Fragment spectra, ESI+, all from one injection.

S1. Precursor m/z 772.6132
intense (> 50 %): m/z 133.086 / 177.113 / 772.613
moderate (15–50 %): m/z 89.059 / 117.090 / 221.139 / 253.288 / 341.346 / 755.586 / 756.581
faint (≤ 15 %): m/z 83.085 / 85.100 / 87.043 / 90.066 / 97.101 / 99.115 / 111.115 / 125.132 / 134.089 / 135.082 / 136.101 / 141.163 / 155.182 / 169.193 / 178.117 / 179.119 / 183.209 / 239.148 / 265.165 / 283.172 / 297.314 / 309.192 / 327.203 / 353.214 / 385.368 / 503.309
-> C40H86NO12+; most likely C40H82O12 as [M+NH4]+. No structure assigned. Likely class: Organooxygen compounds. Observed at 492 s.
Structure candidates for C40H82O12 [M+NH4]+, most likely first: 0.51 CCCCCCCCCCCCCCCCCCOCCOCCOCCOCCOCCOCCOCCOCCOCCOCCOCCO | 0.49 not listed
Annotated peaks: 83.085 = C6H11+ | 89.059 = C4H9O2+ | 97.101 = C7H13+ | 117.090 = C6H13O2+ | 125.132 = C9H17+ | 133.086 = C6H13O3+ | 141.163 = C10H21+ | 177.113 = C8H17O4+ | 221.139 = C10H21O5+ | 239.148 = C10H23O6+ | 253.288 = C18H37+ | 265.165 = C12H25O6+ | 297.314 = C20H41O+ | 309.192 = C14H29O7+ | 327.203 = C14H31O8+ | 385.368 = C24H49O3+ | 503.309 = C22H47O12+ | 755.586 = C40H83O12+ (NH3 lost) | 756.581 = C39H82NO12+ (CH4 lost) | 772.613 = C40H86NO12+ precursor

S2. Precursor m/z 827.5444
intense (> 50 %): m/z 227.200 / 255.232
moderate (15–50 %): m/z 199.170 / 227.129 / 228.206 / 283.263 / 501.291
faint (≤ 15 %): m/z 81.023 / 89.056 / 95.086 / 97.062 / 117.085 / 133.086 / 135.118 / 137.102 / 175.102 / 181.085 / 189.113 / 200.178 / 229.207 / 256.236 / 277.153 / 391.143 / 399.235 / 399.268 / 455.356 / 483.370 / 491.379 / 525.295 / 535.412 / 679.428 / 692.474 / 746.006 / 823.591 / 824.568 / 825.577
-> Low-mass fragments fit 135.118 C10H15+, 133.086 C6H13O3+, 95.086 C7H11+. Observed at 506 s.

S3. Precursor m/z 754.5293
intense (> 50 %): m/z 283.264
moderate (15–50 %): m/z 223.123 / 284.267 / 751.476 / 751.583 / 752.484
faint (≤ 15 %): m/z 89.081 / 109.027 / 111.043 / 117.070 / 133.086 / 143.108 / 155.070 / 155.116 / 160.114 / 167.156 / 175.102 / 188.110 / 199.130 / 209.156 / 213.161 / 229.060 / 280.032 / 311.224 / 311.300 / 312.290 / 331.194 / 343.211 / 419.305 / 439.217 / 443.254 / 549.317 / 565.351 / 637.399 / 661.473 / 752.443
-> Low-mass fragments fit 143.108 C8H15O2+, 117.070 C9H9+. Observed at 441 s.

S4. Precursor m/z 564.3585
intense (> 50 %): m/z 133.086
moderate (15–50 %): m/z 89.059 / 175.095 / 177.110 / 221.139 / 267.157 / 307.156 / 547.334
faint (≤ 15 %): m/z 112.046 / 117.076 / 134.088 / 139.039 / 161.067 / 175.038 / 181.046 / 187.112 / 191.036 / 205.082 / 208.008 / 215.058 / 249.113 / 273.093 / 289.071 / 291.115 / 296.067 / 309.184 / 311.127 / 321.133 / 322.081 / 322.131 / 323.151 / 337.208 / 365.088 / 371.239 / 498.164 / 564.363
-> Likely dodecaethylene glycol, OCCOCCOCCOCCOCCOCCOCCOCCOCCOCCOCCOCCO (C24H50O13, [M+NH4]+). Likely class: Organooxygen compounds. Observed at 172 s.
Structure candidates for C24H50O13 [M+NH4]+, most likely first: 0.82 dodecaethylene glycol, OCCOCCOCCOCCOCCOCCOCCOCCOCCOCCOCCOCCO | 0.04 OCCOCCOCCOCCOCCOCCCCOCCOCCOCCOCCOCCOO | 0.14 not listed
Annotated peaks: 89.059 = C4H9O2+ (*CCOCCO) | 133.086 = C6H13O3+ (*CCOCCOCCO) | 139.039 = C7H7O3+ | 175.038 = C10H7O3+ | 175.095 = C8H15O4+ | 187.112 = C13H15O+ | 208.008 = C5H6NO8+ | 215.058 = C12H9NO3+• | 221.139 = C10H21O5+ (*CCOCCOCCOCCOCCO) | 249.113 = C14H17O4+ | 307.156 = C17H23O5+ | 309.184 = C21H25O2+ | 547.334 = C24H51O13+ (NH3 lost) | 564.363 = C24H54NO13+ precursor

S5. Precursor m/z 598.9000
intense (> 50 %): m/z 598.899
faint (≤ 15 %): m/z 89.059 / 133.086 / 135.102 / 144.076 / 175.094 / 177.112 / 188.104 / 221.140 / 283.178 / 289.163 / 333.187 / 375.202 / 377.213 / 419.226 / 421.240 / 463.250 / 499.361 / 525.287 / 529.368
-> Low-mass fragments fit 144.076 C5H10N3O2+, 135.102 C6H15O3+, 89.059 C4H9O2+. Often a marker: 89.059 (polyethylene glycol unit); isomers are possible. Observed at 481 s.

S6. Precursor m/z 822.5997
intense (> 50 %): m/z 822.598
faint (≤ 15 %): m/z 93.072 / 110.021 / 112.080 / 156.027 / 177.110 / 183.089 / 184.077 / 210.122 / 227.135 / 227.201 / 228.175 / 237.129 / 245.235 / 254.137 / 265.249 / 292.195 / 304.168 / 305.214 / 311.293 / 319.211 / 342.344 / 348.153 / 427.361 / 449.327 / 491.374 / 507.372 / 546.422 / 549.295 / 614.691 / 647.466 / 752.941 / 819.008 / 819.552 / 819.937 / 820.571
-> Best ion formula, uncertain: C47H85NO8P+. Observed at 493 s.

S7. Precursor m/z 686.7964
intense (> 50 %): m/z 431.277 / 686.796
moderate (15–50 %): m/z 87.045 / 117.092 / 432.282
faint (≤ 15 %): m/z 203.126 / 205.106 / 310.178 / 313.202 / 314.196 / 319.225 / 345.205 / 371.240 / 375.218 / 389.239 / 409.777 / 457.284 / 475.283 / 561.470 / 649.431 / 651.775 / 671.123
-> Low-mass fragments fit 117.092 C6H13O2+, 87.045 C4H7O2+. Observed at 585 s.

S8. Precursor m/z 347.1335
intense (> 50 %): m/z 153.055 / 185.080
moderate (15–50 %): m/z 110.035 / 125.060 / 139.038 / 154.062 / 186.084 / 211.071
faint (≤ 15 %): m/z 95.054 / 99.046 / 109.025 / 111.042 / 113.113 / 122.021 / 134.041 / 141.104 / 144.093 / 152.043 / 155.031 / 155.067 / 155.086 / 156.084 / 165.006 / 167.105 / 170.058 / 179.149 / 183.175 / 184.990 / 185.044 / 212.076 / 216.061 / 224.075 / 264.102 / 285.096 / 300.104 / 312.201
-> C15H23O9+; most likely C15H22O9 as [M+H]+. No structure assigned. Observed at 134 s.
Annotated peaks: 110.035 = C6H6O2+• | 125.060 = C7H9O2+ | 139.038 = C7H7O3+ | 153.055 = C8H9O3+ | 154.062 = C8H10O3+• | 155.086 = C12H11+ | 170.058 = C8H10O4+• | 185.044 = C8H9O5+ | 185.080 = C9H13O4+ | 285.096 = C13H17O7+ (C2H6O2 lost)

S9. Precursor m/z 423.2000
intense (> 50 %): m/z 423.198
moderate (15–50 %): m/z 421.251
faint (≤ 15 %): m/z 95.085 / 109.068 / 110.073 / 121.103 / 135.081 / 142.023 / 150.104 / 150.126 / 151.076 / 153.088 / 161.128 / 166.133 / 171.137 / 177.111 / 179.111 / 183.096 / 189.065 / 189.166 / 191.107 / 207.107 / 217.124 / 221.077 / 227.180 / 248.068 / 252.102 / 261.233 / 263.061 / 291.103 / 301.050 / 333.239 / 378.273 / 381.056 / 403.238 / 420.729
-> Low-mass fragments fit 166.133 C9H16N3+, 95.085 C7H11+. Observed at 300 s.

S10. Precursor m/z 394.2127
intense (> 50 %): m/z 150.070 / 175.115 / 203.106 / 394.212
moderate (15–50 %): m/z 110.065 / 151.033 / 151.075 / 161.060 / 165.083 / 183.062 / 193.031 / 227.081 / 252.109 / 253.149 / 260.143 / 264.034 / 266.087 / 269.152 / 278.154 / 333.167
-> Best ion formula, uncertain: C23H28N3O3+. Observed at 148 s.

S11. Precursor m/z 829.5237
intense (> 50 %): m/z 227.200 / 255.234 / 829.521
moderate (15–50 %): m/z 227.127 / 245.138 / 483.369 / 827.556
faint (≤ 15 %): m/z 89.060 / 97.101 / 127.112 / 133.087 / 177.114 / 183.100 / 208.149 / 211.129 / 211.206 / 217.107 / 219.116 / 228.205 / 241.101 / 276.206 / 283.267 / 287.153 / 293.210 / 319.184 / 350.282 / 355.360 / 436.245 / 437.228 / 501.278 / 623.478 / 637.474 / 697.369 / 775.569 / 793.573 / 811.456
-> Low-mass fragments fit 133.087 C6H13O3+, 127.112 C8H15O+, 97.101 C7H13+, 89.060 C4H9O2+. Often a marker: 133.087 (polyethylene glycol unit), 89.060 (polyethylene glycol unit); isomers are possible. Observed at 507 s.

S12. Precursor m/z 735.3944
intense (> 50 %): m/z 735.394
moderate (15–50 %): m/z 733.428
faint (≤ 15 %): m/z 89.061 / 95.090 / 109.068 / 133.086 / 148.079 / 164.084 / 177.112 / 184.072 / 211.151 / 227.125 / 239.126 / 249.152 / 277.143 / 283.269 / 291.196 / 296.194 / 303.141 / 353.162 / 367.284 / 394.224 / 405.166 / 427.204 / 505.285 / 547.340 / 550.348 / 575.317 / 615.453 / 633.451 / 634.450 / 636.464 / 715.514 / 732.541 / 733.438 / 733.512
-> Low-mass fragments fit 89.061 C4H9O2+. Often a marker: 89.061 (polyethylene glycol unit); isomers are possible. Observed at 390 s.

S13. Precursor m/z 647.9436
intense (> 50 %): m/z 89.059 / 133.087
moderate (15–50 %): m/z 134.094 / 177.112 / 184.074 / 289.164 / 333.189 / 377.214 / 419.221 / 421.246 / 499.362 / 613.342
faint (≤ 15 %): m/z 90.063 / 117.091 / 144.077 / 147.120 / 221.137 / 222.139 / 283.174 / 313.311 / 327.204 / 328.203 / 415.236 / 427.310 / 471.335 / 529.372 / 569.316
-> Low-mass fragments fit 133.087 C6H13O3+, 89.059 C4H9O2+. Often a marker: 133.087 (polyethylene glycol unit), 89.059 (polyethylene glycol unit); isomers are possible. Observed at 450 s.

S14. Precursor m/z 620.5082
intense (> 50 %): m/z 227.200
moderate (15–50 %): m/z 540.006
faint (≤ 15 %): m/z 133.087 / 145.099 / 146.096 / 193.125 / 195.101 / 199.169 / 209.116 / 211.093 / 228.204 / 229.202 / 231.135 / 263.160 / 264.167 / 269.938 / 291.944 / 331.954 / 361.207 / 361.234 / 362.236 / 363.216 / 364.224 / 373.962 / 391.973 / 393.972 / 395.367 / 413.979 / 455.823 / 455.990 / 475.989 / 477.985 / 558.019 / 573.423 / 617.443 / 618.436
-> Tentatively CCCCCCCCCCCC(=O)OCCOCCOCCOCCOCCOC(=O)CCCCCCCCCCC or a related isomer (C34H66O8, [M+NH4]+). Observed at 539 s.

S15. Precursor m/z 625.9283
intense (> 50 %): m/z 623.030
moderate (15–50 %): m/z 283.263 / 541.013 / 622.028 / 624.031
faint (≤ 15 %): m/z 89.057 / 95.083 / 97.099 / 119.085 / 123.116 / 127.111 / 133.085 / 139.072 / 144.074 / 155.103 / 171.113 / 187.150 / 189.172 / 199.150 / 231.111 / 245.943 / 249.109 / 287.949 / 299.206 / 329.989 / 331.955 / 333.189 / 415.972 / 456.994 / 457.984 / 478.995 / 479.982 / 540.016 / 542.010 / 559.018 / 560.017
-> Low-mass fragments fit 123.116 C9H15+, 119.085 C9H11+. Observed at 446 s.

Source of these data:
Source: Homo sapiens
MS platform: maXis
This injection: side: Right; extract: methanol 100%; time: clinic visit; method: reverse phase C18, ESI positive, maXis Impact HD; treatment: immunosuppressant therapy after organ transplant; material: hand skin swab; clinical group: transplant recipients, chronic illness
Dataset: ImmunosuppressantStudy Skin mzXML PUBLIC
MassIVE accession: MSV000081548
